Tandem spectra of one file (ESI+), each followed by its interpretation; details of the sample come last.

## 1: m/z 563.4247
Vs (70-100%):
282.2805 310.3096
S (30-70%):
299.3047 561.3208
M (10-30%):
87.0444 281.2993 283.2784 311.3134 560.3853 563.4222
Small ions: 87.0444 C4H7O2+. It comes off at 9.4 min.

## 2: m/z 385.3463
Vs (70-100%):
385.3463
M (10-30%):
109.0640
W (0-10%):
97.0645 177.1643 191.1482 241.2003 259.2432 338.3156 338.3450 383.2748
The ion is C27H45O+. It comes off at 9.4 min.

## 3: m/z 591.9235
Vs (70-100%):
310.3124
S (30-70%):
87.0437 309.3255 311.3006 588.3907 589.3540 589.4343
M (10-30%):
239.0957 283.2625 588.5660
Small ions: 87.0437 C4H7O2+. It comes off at 9.5 min.

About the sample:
Species: Homo sapiens
MS platform: maXis impact HD
Preparation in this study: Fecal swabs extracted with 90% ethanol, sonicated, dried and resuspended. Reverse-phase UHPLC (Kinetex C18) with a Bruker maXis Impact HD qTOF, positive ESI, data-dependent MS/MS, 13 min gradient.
Extract: 90% ethanol-water
Method: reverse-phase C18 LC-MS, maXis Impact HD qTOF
Material: stool (fecal swab)
Study: American Gut Phase 1 - Metabolomics
